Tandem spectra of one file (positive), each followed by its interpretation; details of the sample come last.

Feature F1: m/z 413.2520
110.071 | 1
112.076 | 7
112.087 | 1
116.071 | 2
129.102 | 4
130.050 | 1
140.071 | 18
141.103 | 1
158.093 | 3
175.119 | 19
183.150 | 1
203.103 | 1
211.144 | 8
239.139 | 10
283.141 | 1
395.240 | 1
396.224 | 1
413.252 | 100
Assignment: Tentative composition C18H33N6O5+. Retention 0.9 min.
Peak assignments: 413.252: precursor; 396.224: C18H30N5O5+ loss of NH3; 395.240: C18H31N6O4+ loss of H2O; 283.141: C12H19N4O4+; 239.139: C12H19N2O3+; 211.144: C11H19N2O2+; 203.103: C8H15N2O4+; 183.150: C10H19N2O+; 175.119: C6H15N4O2+; 158.093: C6H12N3O2+; 141.103: C7H13N2O+; 140.071: C7H10NO2+; 130.050: C5H8NO3+; 129.102: C6H13N2O+; 116.071: C5H10NO2+; 112.087: C5H10N3+; 112.076: C6H10NO+; 110.071: C5H8N3+

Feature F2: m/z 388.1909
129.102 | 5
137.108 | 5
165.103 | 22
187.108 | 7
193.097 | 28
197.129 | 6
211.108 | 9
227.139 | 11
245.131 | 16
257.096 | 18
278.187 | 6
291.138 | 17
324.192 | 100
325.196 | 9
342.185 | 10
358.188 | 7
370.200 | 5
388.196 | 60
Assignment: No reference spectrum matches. Tentative formulas, best first: C17H30N3O5S+ 0.25. Precursor loses CH2O2 to 342.185. By mass alone: 165.103 C9H13N2O+, 137.108 C8H13N2+. Retention 1.5 min.

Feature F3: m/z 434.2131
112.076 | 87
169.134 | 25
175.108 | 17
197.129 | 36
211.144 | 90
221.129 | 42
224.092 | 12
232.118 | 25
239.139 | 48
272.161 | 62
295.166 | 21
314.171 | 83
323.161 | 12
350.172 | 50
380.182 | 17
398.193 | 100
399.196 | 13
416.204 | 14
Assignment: Tentative composition C18H32N3O9+. Retention 1.6 min.
Peak assignments: 416.204: C18H30N3O8+ loss of H2O; 398.193: C18H28N3O7+ loss of 2 H2O; 380.182: C18H26N3O6+ loss of 3 H2O; 350.172: C17H24N3O5+ loss of CH8O4; 323.161: C16H23N2O5+; 314.171: C14H24N3O5+; 295.166: C15H23N2O4+; 272.161: C12H22N3O4+; 239.139: C12H19N2O3+; 232.118: C10H18NO5+; 224.092: C11H14NO4+; 221.129: C12H17N2O2+; 211.144: C11H19N2O2+; 197.129: C10H17N2O2+; 175.108: C7H15N2O3+; 169.134: C9H17N2O+; 112.076: C6H10NO+

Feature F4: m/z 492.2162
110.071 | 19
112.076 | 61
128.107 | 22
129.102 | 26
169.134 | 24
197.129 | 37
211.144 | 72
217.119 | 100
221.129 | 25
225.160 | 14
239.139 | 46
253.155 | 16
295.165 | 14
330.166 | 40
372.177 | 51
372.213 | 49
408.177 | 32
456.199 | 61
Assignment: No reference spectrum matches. No confident formula. By mass alone: 169.134 C9H17N2O+, 129.102 C6H13N2O+, 128.107 C7H14NO+, 112.076 C6H10NO+, 110.071 C5H8N3+. Commonly read as 110.071 (histidine immonium), though other structures fit. Retention 1.7 min.

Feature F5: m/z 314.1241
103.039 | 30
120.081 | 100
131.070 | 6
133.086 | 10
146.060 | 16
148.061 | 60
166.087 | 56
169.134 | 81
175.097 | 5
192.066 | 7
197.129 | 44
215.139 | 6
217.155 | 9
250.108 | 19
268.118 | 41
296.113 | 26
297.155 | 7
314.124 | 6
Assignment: Tentative composition C14H20NO7+. Retention 1.7 min.
Peak assignments: 314.124: precursor; 296.113: C14H18NO6+ loss of H2O; 268.118: C13H18NO5+ loss of CH2O2; 250.108: C13H16NO4+ loss of CH2O2 + H2O; 192.066: C10H10NO3+; 175.097: C8H15O4+; 166.087: C9H12NO2+; 148.061: C5H10NO4+; 146.060: C9H8NO+; 133.086: C6H13O3+; 131.070: C6H11O3+; 103.039: C4H7O3+

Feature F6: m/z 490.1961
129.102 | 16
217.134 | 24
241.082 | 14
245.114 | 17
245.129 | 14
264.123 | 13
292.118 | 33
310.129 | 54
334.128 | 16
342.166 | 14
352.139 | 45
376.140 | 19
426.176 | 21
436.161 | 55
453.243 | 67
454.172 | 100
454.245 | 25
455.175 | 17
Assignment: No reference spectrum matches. No confident formula. By mass alone: 129.102 C6H13N2O+. Retention 1.7 min.

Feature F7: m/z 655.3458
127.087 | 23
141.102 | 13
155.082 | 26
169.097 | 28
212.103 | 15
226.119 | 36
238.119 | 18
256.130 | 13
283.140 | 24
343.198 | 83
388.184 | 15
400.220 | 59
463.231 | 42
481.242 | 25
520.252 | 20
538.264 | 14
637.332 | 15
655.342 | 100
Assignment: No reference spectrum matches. Tentative formulas, best first: C33H47N6O8+ 0.30. By mass alone: 169.097 C8H13N2O2+, 155.082 C7H11N2O2+, 141.102 C7H13N2O+, 127.087 C6H11N2O+. Retention 1.9 min.

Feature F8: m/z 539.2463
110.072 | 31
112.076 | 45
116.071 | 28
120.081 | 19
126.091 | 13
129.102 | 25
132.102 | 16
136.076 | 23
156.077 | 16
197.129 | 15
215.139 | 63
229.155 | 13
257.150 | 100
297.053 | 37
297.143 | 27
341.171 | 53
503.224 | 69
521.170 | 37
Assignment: Ion C22H39N2O13+, likely [M+H]+ of C22H38N2O13; structure open. Retention 2.0 min.
Peak assignments: 503.224: C22H35N2O11+ loss of 2 H2O; 341.171: C16H25N2O6+; 257.150: C12H21N2O4+; 229.155: C11H21N2O3+; 215.139: C10H19N2O3+; 197.129: C10H17N2O2+; 136.076: C8H10NO+; 132.102: C6H14NO2+; 129.102: C6H13N2O+; 126.091: C7H12NO+; 116.071: C5H10NO2+; 112.076: C6H10NO+

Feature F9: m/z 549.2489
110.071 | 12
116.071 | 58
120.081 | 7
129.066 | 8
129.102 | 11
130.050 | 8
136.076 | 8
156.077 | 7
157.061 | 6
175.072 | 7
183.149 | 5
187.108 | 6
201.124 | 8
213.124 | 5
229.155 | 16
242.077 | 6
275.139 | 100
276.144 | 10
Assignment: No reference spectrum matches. Tentative formulas, best first: C25H37N6O6S+ 0.17; C19H38N6NaO11+ 0.10. By mass alone: 157.061 C6H9N2O3+, 156.077 C6H10N3O2+, 136.076 C8H10NO+, 130.050 C5H8NO3+, 129.102 C6H13N2O+, 129.066 C5H9N2O2+, 116.071 C5H10NO2+, 110.071 C5H8N3+. Retention 2.1 min.

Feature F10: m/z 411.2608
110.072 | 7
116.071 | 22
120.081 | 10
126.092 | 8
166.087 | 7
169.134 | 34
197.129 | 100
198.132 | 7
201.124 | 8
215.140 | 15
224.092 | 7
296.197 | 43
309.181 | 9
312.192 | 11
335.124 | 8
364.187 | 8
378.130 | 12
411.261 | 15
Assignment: Ion C20H35N4O5+, likely [M+H]+ of C20H34N4O5; structure open. Retention 2.2 min.
Peak assignments: 411.261: precursor; 312.192: C15H26N3O4+ loss of C5H9NO; 309.181: C16H25N2O4+; 296.197: C15H26N3O3+; 224.092: C11H14NO4+; 215.140: C10H19N2O3+; 201.124: C9H17N2O3+; 197.129: C10H17N2O2+; 169.134: C9H17N2O+; 166.087: C9H12NO2+; 126.092: C7H12NO+; 116.071: C5H10NO2+; 110.072: C5H8N3+
Candidates for C20H34N4O5 [M+H]+, with the chance of each: Pro-Val-Val-Pro, CC(C)C(NC(=O)C1CCCN1)C(=O)NC(C(=O)N1CCCC1C(=O)O)C(C)C, p=26%; CC(C)C(N)C(=O)N1CCCC1C(=O)NC(C(=O)N1CCCC1C(=O)O)C(C)C (in silico), p=6%; none of these, p=68%

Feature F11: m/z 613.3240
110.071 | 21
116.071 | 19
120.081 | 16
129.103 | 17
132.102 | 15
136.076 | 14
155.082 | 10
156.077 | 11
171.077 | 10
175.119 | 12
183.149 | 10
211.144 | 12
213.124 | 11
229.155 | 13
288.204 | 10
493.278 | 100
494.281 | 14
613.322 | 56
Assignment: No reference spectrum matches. No confident formula. By mass alone: 171.077 C7H11N2O3+, 156.077 C6H10N3O2+, 155.082 C7H11N2O2+, 136.076 C8H10NO+, 132.102 C6H14NO2+, 129.103 C6H13N2O+, 116.071 C5H10NO2+, 110.071 C5H8N3+. Commonly read as 110.071 (histidine immonium), though other structures fit. Retention 2.3 min.

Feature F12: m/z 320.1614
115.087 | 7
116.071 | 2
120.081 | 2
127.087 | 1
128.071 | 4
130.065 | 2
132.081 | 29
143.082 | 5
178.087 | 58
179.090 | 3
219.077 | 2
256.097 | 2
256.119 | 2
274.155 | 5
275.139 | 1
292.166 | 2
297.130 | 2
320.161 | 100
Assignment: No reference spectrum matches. Tentative formulas, best first: C16H22N3O4+ 0.46. By mass alone: 143.082 C6H11N2O2+, 132.081 C9H10N+, 128.071 C6H10NO2+, 115.087 C5H11N2O+. Retention 2.5 min.

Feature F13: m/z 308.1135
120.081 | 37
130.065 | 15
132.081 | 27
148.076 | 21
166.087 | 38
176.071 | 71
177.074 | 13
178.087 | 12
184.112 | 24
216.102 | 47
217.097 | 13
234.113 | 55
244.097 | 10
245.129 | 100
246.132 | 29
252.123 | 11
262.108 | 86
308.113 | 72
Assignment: Tentative composition C15H18NO6+. Retention 2.6 min.
Peak assignments: 308.113: precursor; 262.108: C14H16NO4+ loss of CH2O2; 252.123: C13H18NO4+ loss of C2O2; 244.097: C14H14NO3+ loss of CH2O2 + H2O; 234.113: C13H16NO3+ loss of C2H2O3; 216.102: C13H14NO2+ loss of C2H4O4; 184.112: C13H14N+; 178.087: C10H12NO2+; 176.071: C10H10NO2+; 166.087: C9H12NO2+; 148.076: C9H10NO+; 132.081: C9H10N+; 130.065: C9H8N+

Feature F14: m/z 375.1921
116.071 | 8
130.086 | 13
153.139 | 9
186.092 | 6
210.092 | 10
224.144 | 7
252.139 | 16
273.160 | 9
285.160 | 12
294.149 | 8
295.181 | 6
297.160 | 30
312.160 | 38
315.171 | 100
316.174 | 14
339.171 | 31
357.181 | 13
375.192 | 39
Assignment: Ion C20H27N2O5+, likely [M+H]+ of C20H26N2O5; structure open. Retention 2.6 min.
Peak assignments: 375.192: precursor; 357.181: C20H25N2O4+ loss of H2O; 339.171: C20H23N2O3+ loss of 2 H2O; 315.171: C18H23N2O3+ loss of C2H4O2; 312.160: C19H22NO3+ loss of CH5NO2; 297.160: C18H21N2O2+ loss of C2H6O3; 295.181: C19H23N2O+ loss of CH4O4; 294.149: C19H20NO2+ loss of CH7NO3; 285.160: C17H21N2O2+ loss of C3H6O3; 273.160: C16H21N2O2+; 252.139: C17H18NO+; 224.144: C16H18N+; 210.092: C14H12NO+; 186.092: C12H12NO+; 153.139: C9H17N2+; 130.086: C6H12NO2+; 116.071: C5H10NO2+

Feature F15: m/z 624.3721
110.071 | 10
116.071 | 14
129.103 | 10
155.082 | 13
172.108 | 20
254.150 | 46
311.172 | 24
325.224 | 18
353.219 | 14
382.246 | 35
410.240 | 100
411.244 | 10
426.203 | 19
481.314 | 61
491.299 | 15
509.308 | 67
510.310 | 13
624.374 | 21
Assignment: Tentative composition C29H50N7O8+. Retention 2.7 min.
Peak assignments: 624.374: precursor; 509.308: C24H41N6O6+; 481.314: C23H41N6O5+; 410.240: C19H32N5O5+; 382.246: C18H32N5O4+; 325.224: C16H29N4O3+; 311.172: C14H23N4O4+; 254.150: C12H20N3O3+; 172.108: C7H14N3O2+; 155.082: C7H11N2O2+; 129.103: C6H13N2O+; 116.071: C5H10NO2+; 110.071: C5H8N3+

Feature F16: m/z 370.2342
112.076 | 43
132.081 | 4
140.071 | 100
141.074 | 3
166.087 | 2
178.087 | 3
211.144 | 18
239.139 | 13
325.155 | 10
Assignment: Ion C18H32N3O5+, likely [M+H]+ of C18H31N3O5; structure open. Likely class: Carboxylic acids and derivatives. This scan alone may not settle the call. Retention 3.3 min.
Peak assignments: 239.139: C12H19N2O3+; 211.144: C11H19N2O2+; 140.071: C7H10NO2+; 112.076: C6H10NO+

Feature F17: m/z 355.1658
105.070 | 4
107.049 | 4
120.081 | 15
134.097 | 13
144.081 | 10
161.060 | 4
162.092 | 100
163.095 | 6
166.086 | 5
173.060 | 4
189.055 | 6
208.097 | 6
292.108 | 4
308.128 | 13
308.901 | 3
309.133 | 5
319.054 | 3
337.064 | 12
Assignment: Tentatively CC(=O)NC(Cc1ccccc1)C(=O)NC(Cc1ccccc1)C(=O)O or a related isomer (C20H22N2O4, [M+H]+). Likely class: Carboxylic acids and derivatives. Retention 3.7 min.
Peak assignments: 308.128: C19H18NO3+ loss of CH5NO; 208.097: C11H14NO3+; 189.055: C11H9O3+; 173.060: C11H9O2+; 166.086: C9H12NO2+; 162.092: C10H12NO+; 161.060: C10H9O2+; 144.081: C10H10N+; 134.097: C9H12N+; 107.049: C7H7O+

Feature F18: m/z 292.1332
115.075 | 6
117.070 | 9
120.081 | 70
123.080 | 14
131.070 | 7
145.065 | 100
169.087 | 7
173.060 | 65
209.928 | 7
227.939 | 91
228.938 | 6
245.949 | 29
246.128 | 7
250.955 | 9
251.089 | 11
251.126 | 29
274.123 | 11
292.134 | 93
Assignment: Ion C19H18NO2+, likely [M+H]+ of C19H17NO2; structure open. Retention 5.0 min.
Peak assignments: 292.134: precursor; 274.123: C19H16NO+ loss of H2O; 246.128: C18H16N+ loss of CH2O2; 173.060: C11H9O2+; 145.065: C10H9O+; 123.080: C8H11O+; 117.070: C9H9+; 115.075: C6H11O2+

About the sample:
Source: Rhodococcus sp. OK302
Mass spectrometer: Q Exactive
Preparation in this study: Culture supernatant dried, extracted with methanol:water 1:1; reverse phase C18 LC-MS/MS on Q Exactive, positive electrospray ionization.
This injection: extract: methanol-water (1:1); material: culture supernatant; method: C18 reverse phase, positive mode, Q Exactive; medium: R2A; strain: Rhodococcus sp. OK302
Dataset: Populus trees 153 microbial isolates
Tags: Populus tree, Plant-microbiome
